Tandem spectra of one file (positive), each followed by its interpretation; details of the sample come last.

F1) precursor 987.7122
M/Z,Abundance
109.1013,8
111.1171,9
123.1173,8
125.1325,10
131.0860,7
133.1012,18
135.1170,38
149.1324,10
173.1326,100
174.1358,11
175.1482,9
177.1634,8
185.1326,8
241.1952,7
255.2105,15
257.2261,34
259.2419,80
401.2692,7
Low-mass fragments fit 173.1326 C13H17+, 149.1324 C11H17+, 135.1170 C10H15+, 133.1012 C10H13+, 131.0860 C10H11+, 125.1325 C9H17+, 123.1173 C9H15+, 111.1171 C8H15+, 109.1013 C8H13+. Observed at 6.6 min.

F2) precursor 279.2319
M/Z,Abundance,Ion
81.0705,38,C6H9+
85.1018,22,C6H13+
91.0547,7,C7H7+
93.0705,10,C7H9+
95.0861,38,C7H11+
107.0859,9,C8H11+
109.1016,22,C8H13+
113.0965,26,C7H13O+
121.1015,12,C9H13+
123.1171,14,C9H15+
127.1121,9,C8H15O+
133.1014,16,C10H13+
135.1169,10,C10H15+
149.0234,100,
149.1322,9,C11H17+
173.1327,7,
261.2218,12,C18H29O+ (H2O lost)
279.2317,68,C18H31O2+ precursor
Composition C18H31O2+; not identified further. Class: Fatty Acyls. Observed at 6.6 min.

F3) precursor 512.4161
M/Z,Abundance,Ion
85.1019,20,C6H13+
87.0452,3,
89.0603,100,C4H9O2+
91.9268,2,
97.1020,7,C7H13+
99.1174,2,
111.1170,4,
117.0919,5,C6H13O2+
130.1601,3,
133.0861,61,C6H13O3+
177.1122,17,C8H17O4+
221.1396,5,C10H21O5+
257.2483,10,C16H33O2+
301.2755,6,
327.2005,12,
449.2626,2,
495.3904,23,C26H55O8+ (NH3 lost)
512.4131,3,C26H58NO8+ precursor
[M+NH4]+ of C26H54O8; probably Dodecylheptaglycol, CCCCCCCCCCCCOCCOCCOCCOCCOCCOCCOCCO or a near isomer. Class: Organooxygen compounds. Observed at 6.7 min.
Chance of each structure for C26H54O8 [M+NH4]+: Dodecylheptaglycol, CCCCCCCCCCCCOCCOCCOCCOCCOCCOCCOCCO, p=70%; other, p=30%

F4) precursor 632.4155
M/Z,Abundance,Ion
87.0447,43,C4H7O2+
88.0478,3,
89.0602,7,
121.0650,16,C8H9O+
122.0684,3,
162.0994,2,
163.0755,6,C10H11O2+
177.1274,100,C12H17O+
178.1310,40,
207.1016,41,C12H15O3+
208.1053,14,
217.1237,3,
219.1387,2,
263.1643,39,C16H23O3+
264.1675,22,
298.3474,3,
632.4164,16,C36H58NO8+ precursor
Ion C36H58NO8+, likely [M+NH4]+ of C36H54O8; structure open. Observed at 6.7 min.
Chance of each structure for C36H54O8 [M+NH4]+: Cc1cc(CCC(=O)OCCOCCCCOCCOC(=O)CCc2cc(C)c(O)c(C(C)(C)C)c2)cc(C(C)(C)C)c1O (in silico), p=16%; other, p=84%

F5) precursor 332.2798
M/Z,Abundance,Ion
81.0705,51,C6H9+
85.1018,29,C6H13+
95.0860,46,C7H11+
107.0858,15,C8H11+
109.1016,45,C8H13+
113.0964,46,C7H13O+
121.1015,14,C9H13+
123.1168,16,C9H15+
127.1121,25,C8H15O+
133.1013,28,C10H13+
135.1169,31,C10H15+
145.1224,20,C8H17O2+
149.0599,23,
149.1326,14,C11H17+
153.1275,17,C10H17O+
187.1329,14,C10H19O3+
261.2218,17,C18H29O+ (H9NO3 lost)
279.2319,100,C18H31O2+ (2 H2O + NH3 lost)
Ion C18H38NO4+, likely [M+NH4]+ of C18H34O4; structure open. Observed at 6.7 min.

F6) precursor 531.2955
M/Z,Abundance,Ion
87.0446,72,C4H7O2+
121.0650,95,C8H9O+
161.0959,3,
163.0753,7,C10H11O2+
177.1274,100,C12H17O+
207.1016,92,C12H15O3+
219.1380,4,C14H19O2+
263.1642,26,C16H23O3+
Likely Cc1cc(CCC(=O)OCCOCCOCCOC(=O)CCc2cc(C)c(O)c(C(C)(C)C)c2)ccc1O (C30H42O8, [M+H]+). Class: Benzene and substituted derivatives. Observed at 6.7 min.
Chance of each structure for C30H42O8 [M+H]+: Cc1cc(CCC(=O)OCCOCCOCCOC(=O)CCc2cc(C)c(O)c(C(C)(C)C)c2)ccc1O, p=72%; other, p=28%

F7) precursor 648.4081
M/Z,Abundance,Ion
87.0446,35,C4H7O2+
89.0602,2,
121.0649,13,C8H9O+
163.0751,10,C10H11O2+
177.1275,100,C12H17O+
178.1308,6,
207.1016,47,C12H15O3+
208.1047,4,
219.1385,4,
263.1642,63,C16H23O3+
264.1679,5,
519.2572,2,
Tentatively Cc1cc(CCC(=O)OCCOCCOCCOCCOC(=O)CCc2cc(C)c(O)c(C(C)(C)C)c2)cc(C(C)(C)C)c1O (C36H54O9, [M+NH4]+). Observed at 6.7 min.
Chance of each structure for C36H54O9 [M+NH4]+: Cc1cc(CCC(=O)OCCOCCOCCOCCOC(=O)CCc2cc(C)c(O)c(C(C)(C)C)c2)cc(C(C)(C)C)c1O, p=64%; other, p=36%

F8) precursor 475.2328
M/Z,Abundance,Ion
87.0446,56,C4H7O2+
121.0650,100,C8H9O+
207.1015,65,C12H15O3+
Ion formula probably C26H35O8+. Observed at 6.7 min.
Chance of each structure for C26H34O8 [M+H]+: Cc1cc(CCC(=O)OCCOCCOCCOC(=O)CCc2ccc(O)c(C)c2)ccc1O, p=23%; COc1ccc(CCC(=O)OCCOCCOCCOC(=O)CCc2ccc(OC)cc2)cc1 (in silico), p=5%; other, p=72%

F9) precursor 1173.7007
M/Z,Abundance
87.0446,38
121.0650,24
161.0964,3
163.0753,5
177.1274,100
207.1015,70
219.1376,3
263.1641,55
Low-mass fragments fit 121.0650 C8H9O+, 87.0446 C4H7O2+. Observed at 6.7 min.

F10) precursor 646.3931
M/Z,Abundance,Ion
87.0446,37,C4H7O2+
89.0606,3,
121.0650,20,C8H9O+
133.0861,3,
161.0604,3,
163.0752,5,C10H11O2+
177.1275,100,C12H17O+
207.1016,75,C12H15O3+
217.1228,8,C14H17O2+
218.1266,2,
219.1375,5,
263.1642,67,C16H23O3+
Ion C36H56NO9+, likely [M+NH4]+ of C36H52O9; structure open. Observed at 6.7 min.
Chance of each structure for C36H52O9 [M+NH4]+: CC(=O)Oc1c(C)cc(CCC(=O)OCCOCCOCCOC(=O)CCc2cc(C)c(O)c(C(C)(C)C)c2)cc1C(C)(C)C (in silico), p=20%; other, p=80%

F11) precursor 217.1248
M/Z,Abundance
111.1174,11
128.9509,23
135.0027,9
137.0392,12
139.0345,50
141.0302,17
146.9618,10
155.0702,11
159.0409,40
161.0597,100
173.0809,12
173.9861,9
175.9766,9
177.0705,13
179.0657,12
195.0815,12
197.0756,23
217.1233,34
Low-mass fragments fit 111.1174 C8H15+. Observed at 6.8 min.

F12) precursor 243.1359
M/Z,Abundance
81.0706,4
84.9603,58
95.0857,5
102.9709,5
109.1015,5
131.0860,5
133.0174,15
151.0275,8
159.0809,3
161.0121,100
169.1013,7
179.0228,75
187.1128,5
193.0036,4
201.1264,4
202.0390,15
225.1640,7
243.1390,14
Low-mass fragments fit 169.1013 C13H13+, 109.1015 C8H13+. Observed at 6.8 min.

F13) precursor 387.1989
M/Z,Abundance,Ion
81.0704,1,
83.0862,5,C6H11+
95.0860,1,
116.0530,2,
123.1172,2,
155.1434,2,
172.1159,2,
185.0422,1,
185.1534,6,C11H21O2+
201.9419,2,
208.1045,1,
215.0529,3,C7H12NaO6+
297.1674,6,C14H26NaO5+ (C3H6O3 lost)
306.6768,1,
327.1776,49,C15H28NaO6+ (C2H4O2 lost)
357.1880,18,C16H30NaO7+ (CH2O lost)
357.2312,1,
387.1989,100,C17H32NaO8+ precursor
Ion formula probably C17H32NaO8+. Observed at 6.8 min.

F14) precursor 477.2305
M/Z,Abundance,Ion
83.0862,2,C6H11+
89.0604,2,C4H9O2+
103.0396,4,C4H7O3+
116.0533,4,
172.1163,3,
185.0422,2,C6H10NaO5+
185.1537,6,C11H21O2+
215.0524,7,C7H12NaO6+
245.0635,9,C8H14NaO7+
275.0737,5,C9H16NaO8+
297.1678,3,C14H26NaO5+
305.0854,3,C10H18NaO9+
327.1777,28,C15H28NaO6+
357.1864,6,
387.1989,10,C17H32NaO8+ (C3H6O3 lost)
417.2103,16,C18H34NaO9+ (C2H4O2 lost)
447.2202,22,C19H36NaO10+ (CH2O lost)
477.2313,100,C20H38NaO11+ precursor
Ion formula probably C20H38NaO11+. Observed at 6.9 min.

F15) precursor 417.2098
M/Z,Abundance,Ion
81.0704,1,
83.0861,4,C6H11+
103.0396,2,
123.1169,2,
125.1327,1,
155.1435,2,C10H19O+
185.0422,2,
185.1535,7,C11H21O2+
215.0525,5,C7H12NaO6+
245.0636,3,C8H14NaO7+
297.1684,1,
327.1779,44,C15H28NaO6+ (C3H6O3 lost)
357.1881,12,C16H30NaO7+ (C2H4O2 lost)
359.1896,1,
376.3165,1,
376.3591,1,
387.1990,27,C17H32NaO8+ (CH2O lost)
417.2095,100,C18H34NaO9+ precursor
Ion C18H34NaO9+, likely [M+Na]+ of C18H34O9; structure open. This ion alone may not settle the call. Observed at 6.9 min.

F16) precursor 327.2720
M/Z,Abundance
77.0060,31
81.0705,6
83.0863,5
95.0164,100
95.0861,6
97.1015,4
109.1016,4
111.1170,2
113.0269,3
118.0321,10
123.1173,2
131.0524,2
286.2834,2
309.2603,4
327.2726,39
Low-mass fragments fit 95.0861 C7H11+, 83.0863 C6H11+, 81.0705 C6H9+. Observed at 6.9 min.

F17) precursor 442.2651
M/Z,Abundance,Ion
81.0705,15,C6H9+
83.0862,17,C6H11+
99.0810,9,C6H11O+
103.0394,80,C4H7O3+
109.1014,4,C8H13+
111.1174,4,
113.0610,4,
123.1171,32,C9H15+
153.1274,4,
155.1432,93,C10H19O+
173.1537,20,C10H21O2+
185.1537,100,C11H21O2+
203.1641,10,C11H23O3+
215.1636,22,
306.6823,6,
306.7107,4,
319.2319,4,
343.2116,5,C18H31O6+ (CH9NO4 lost)
Ion C19H40NO10+, likely [M+NH4]+ of C19H36O10; structure open. Observed at 6.9 min.

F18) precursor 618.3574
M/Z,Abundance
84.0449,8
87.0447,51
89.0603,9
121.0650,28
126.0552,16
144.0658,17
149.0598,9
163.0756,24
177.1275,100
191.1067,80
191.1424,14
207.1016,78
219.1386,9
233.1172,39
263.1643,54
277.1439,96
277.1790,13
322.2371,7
Low-mass fragments fit 144.0658 C6H10NO3+, 126.0552 C6H8NO2+, 121.0650 C8H9O+, 89.0603 C4H9O2+, 87.0447 C4H7O2+, 84.0449 C4H6NO+. Observed at 6.9 min.

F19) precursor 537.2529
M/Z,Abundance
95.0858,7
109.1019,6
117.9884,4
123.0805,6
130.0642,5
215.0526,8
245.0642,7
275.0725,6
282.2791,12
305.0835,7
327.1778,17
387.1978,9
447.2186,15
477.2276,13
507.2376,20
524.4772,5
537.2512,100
Low-mass fragments fit 123.0805 C8H11O+, 109.1019 C8H13+, 95.0858 C7H11+. Observed at 6.9 min.

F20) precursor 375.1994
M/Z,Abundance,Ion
83.0867,1,C6H11+
111.1172,6,C8H15+
112.8733,1,
142.1781,1,
143.1444,1,C9H19O+
149.0239,1,C8H5O3+
198.1961,1,
225.1453,6,
255.1574,2,C12H24NaO4+
285.1668,4,
315.1781,6,C14H28NaO6+ (C2H4O2 lost)
345.1880,15,C15H30NaO7+ (CH2O lost)
375.1993,100,C16H32NaO8+ precursor
Ion C16H32NaO8+, likely [M+Na]+ of C16H32O8; structure open. Observed at 6.9 min.

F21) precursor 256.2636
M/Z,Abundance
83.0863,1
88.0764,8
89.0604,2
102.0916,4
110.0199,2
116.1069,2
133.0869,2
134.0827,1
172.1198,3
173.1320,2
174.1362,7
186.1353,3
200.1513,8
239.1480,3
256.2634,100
Ion C16H34NO+, likely [M+H]+ of C16H33NO; structure open. Observed at 6.9 min.

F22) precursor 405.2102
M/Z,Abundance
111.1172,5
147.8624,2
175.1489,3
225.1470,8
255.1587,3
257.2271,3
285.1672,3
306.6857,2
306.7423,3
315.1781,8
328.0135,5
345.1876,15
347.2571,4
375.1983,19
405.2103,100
Ion formula probably C17H34NaO9+. Observed at 7.0 min.

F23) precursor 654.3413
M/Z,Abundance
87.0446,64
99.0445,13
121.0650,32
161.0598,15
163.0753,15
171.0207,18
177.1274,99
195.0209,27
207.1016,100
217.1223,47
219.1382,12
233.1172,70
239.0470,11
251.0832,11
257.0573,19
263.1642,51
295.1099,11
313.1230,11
Low-mass fragments fit 121.0650 C8H9O+, 99.0445 C5H7O2+, 87.0446 C4H7O2+. Tentative formulas, best first: C33H53NO10P+, score 0.47. Observed at 7.0 min.

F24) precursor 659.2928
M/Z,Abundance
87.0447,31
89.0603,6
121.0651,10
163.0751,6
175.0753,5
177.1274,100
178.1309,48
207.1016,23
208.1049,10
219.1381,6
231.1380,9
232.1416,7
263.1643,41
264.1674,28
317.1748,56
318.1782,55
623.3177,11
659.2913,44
Neutral losses: HCl to 623.3177. Low-mass fragments fit 121.0651 C8H9O+, 89.0603 C4H9O2+, 87.0447 C4H7O2+. Observed at 7.0 min.

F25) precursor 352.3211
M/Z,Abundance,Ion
81.0695,54,C6H9+
83.0851,16,C6H11+
93.0693,7,C7H9+
95.0850,58,C7H11+
97.1016,12,C7H13+
107.0860,8,C8H11+
109.1015,35,C8H13+
121.1014,12,C9H13+
123.1170,22,C9H15+
135.1170,10,C10H15+
137.1326,13,C10H17+
141.1272,5,C9H17O+
149.1325,7,C11H17+
161.1325,6,C12H17+
307.2999,6,C21H39O+ (CH3NO lost)
317.2838,14,C22H37O+ (H2O + NH3 lost)
335.2945,100,C22H39O2+ (NH3 lost)
352.3210,27,C22H42NO2+ precursor
Tentatively the lipid FA 22:3 (C22H38O2, [M+NH4]+). Observed at 7.0 min.

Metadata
Instrument: Q-Exactive
Run type: pooled QC
Data set: Non-targted MS/MS Natural Product Screening of Pseudomonas strains
